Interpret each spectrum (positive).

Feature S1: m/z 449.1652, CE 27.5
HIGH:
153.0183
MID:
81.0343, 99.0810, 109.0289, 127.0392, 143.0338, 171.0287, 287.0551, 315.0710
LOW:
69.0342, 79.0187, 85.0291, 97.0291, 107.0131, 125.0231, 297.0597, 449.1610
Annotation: Low-mass fragments fit 143.0338 C6H7O4+, 127.0392 C6H7O3+, 109.0289 C6H5O2+, 99.0810 C6H11O+.

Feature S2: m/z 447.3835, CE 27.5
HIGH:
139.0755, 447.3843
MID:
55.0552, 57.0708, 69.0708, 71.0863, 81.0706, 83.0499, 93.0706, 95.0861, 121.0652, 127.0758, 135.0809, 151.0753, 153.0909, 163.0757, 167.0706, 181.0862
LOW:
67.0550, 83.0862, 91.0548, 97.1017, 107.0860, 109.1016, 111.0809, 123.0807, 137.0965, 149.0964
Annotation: C29H51O3+; most likely C29H50O3 as [M+H]+. No structure assigned.
Candidates for C29H50O3 [M+H]+, with the chance of each: CC1=C(C)C(=O)C2(CCC(C)CCCC(C)CCCC(C)CCCC(C)C)OC2(C)C1=O: 0.11 | Tocopherylquinone, CC1=C(C)C(=O)C(CCC(C)(O)CCCC(C)CCCC(C)CCCC(C)C)=C(C)C1=O: 0.08 | CC1=C(C)C2=C(CCC(C)(CCCC(C)CCCC(C)CCCC(C)C)O2)C(C)(O)C1=O: 0.05 | none of these: 0.76
Peak assignments: m/z 447.3843 C29H51O3+ precursor | m/z 181.0862 C10H13O3+ | m/z 167.0706 C9H11O3+ | m/z 163.0757 C10H11O2+ | m/z 153.0909 C9H13O2+ | m/z 151.0753 C9H11O2+ | m/z 149.0964 C10H13O+ | m/z 139.0755 C8H11O2+ | m/z 137.0965 C9H13O+ | m/z 135.0809 C9H11O+ | m/z 127.0758 C7H11O2+ | m/z 123.0807 C8H11O+ | m/z 121.0652 C8H9O+ | m/z 111.0809 C7H11O+ | m/z 109.1016 C8H13+ | m/z 107.0860 C8H11+ | m/z 97.1017 C7H13+ | m/z 95.0861 C7H11+ | m/z 93.0706 C7H9+ | m/z 91.0548 C7H7+ | m/z 83.0862 C6H11+ | m/z 83.0499 C5H7O+ | m/z 81.0706 C6H9+ | m/z 71.0863 C5H11+ | m/z 69.0708 C5H9+ | m/z 67.0550 C5H7+ | m/z 57.0708 C4H9+ | m/z 55.0552 C4H7+

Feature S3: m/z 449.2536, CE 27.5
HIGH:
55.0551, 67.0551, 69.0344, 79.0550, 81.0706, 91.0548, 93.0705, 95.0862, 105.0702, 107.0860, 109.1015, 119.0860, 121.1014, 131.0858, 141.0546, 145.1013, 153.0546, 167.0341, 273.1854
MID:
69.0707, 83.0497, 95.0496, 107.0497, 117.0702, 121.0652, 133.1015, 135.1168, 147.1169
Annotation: Low-mass fragments fit 153.0546 C8H9O3+, 147.1169 C11H15+, 145.1013 C11H13+, 141.0546 C7H9O3+, 135.1168 C10H15+, 133.1015 C10H13+, 131.0858 C10H11+, 121.1014 C9H13+, 121.0652 C8H9O+, 119.0860 C9H11+, 117.0702 C9H9+, 109.1015 C8H13+, 107.0860 C8H11+, 107.0497 C7H7O+, 105.0702 C8H9+, 95.0862 C7H11+, 95.0496 C6H7O+, 91.0548 C7H7+, 83.0497 C5H7O+. Possible markers: 91.0548 (benzyl or tropylium).

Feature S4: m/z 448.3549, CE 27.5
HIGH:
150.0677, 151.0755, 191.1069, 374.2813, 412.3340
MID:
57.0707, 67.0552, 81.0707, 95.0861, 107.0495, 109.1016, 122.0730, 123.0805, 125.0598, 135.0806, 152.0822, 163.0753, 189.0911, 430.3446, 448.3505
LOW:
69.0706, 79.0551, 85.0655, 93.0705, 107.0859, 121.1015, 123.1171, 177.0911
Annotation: Mass differences fit H2O to 430.3446, 2 H2O to 412.3340. Low-mass fragments fit 152.0822 C7H10N3O+, 151.0755 C9H11O2+, 135.0806 C9H11O+, 125.0598 C7H9O2+, 123.0805 C8H11O+, 109.1016 C8H13+, 107.0495 C7H7O+, 95.0861 C7H11+.

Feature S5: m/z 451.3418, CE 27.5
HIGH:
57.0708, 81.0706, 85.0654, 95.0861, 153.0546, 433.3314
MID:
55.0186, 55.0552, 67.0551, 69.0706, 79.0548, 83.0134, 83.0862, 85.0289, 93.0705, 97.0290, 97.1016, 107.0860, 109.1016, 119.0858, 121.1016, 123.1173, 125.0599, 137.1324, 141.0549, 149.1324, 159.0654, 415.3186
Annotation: Mass differences fit H2O to 433.3314. Low-mass fragments fit 159.0654 C7H11O4+, 153.0546 C8H9O3+, 149.1324 C11H17+, 141.0549 C7H9O3+, 137.1324 C10H17+, 125.0599 C7H9O2+, 123.1173 C9H15+, 121.1016 C9H13+, 119.0858 C9H11+, 109.1016 C8H13+, 107.0860 C8H11+, 97.1016 C7H13+, 97.0290 C5H5O2+, 95.0861 C7H11+, 93.0705 C7H9+, 85.0289 C4H5O2+, 79.0548 C6H7+.

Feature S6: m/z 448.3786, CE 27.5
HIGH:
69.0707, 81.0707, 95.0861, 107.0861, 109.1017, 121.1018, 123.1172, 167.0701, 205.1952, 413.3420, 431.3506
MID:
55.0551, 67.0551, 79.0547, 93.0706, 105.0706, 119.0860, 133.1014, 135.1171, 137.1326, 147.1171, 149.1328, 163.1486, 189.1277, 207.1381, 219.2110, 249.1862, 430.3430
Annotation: C28H50NO3+; most likely C28H46O3 as [M+NH4]+. No structure assigned.
Peak assignments: m/z 413.3420 C28H45O2+ (H2O + NH3 lost) | m/z 249.1862 C16H25O2+ | m/z 219.2110 C16H27+ | m/z 207.1381 C13H19O2+ | m/z 205.1952 C15H25+ | m/z 189.1277 C13H17O+ | m/z 167.0701 C9H11O3+ | m/z 163.1486 C12H19+ | m/z 149.1328 C11H17+ | m/z 147.1171 C11H15+ | m/z 137.1326 C10H17+ | m/z 135.1171 C10H15+ | m/z 133.1014 C10H13+ | m/z 123.1172 C9H15+ | m/z 121.1018 C9H13+ | m/z 119.0860 C9H11+ | m/z 109.1017 C8H13+ | m/z 107.0861 C8H11+ | m/z 105.0706 C8H9+ | m/z 95.0861 C7H11+ | m/z 93.0706 C7H9+ | m/z 81.0707 C6H9+ | m/z 79.0547 C6H7+ | m/z 69.0707 C5H9+ | m/z 67.0551 C5H7+ | m/z 55.0551 C4H7+

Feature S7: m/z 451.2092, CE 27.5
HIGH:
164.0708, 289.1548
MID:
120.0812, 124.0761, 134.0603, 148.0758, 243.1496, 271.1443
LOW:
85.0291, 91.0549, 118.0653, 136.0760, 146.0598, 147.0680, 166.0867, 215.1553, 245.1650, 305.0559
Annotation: Tentative composition C22H31N2O8+.
Peak assignments: m/z 289.1548 C16H21N2O3+ | m/z 271.1443 C16H19N2O2+ | m/z 243.1496 C15H19N2O+ | m/z 164.0708 C9H10NO2+ | m/z 148.0758 C9H10NO+ | m/z 134.0603 C8H8NO+ | m/z 124.0761 C7H10NO+ | m/z 120.0812 C8H10N+

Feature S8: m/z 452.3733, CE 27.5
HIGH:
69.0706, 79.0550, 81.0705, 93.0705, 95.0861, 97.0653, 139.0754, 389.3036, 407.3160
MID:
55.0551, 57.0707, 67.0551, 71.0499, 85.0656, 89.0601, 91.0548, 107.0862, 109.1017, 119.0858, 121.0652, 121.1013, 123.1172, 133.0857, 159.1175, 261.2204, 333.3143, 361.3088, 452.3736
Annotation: Tentative composition C27H50NO4+.
Peak assignments: m/z 452.3736 C27H50NO4+ precursor | m/z 407.3160 C25H43O4+ (C2H7N lost) | m/z 159.1175 C12H15+ | m/z 139.0754 C8H11O2+ | m/z 123.1172 C9H15+ | m/z 121.1013 C9H13+ | m/z 121.0652 C8H9O+ | m/z 119.0858 C9H11+ | m/z 109.1017 C8H13+ | m/z 107.0862 C8H11+ | m/z 97.0653 C6H9O+ | m/z 95.0861 C7H11+ | m/z 93.0705 C7H9+ | m/z 91.0548 C7H7+ | m/z 85.0656 C5H9O+ | m/z 81.0705 C6H9+ | m/z 79.0550 C6H7+ | m/z 71.0499 C4H7O+ | m/z 69.0706 C5H9+ | m/z 67.0551 C5H7+ | m/z 57.0707 C4H9+ | m/z 55.0551 C4H7+

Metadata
Species named by the depositors: Syzygium hancei
Mass spectrometer: Q Exactive
Study: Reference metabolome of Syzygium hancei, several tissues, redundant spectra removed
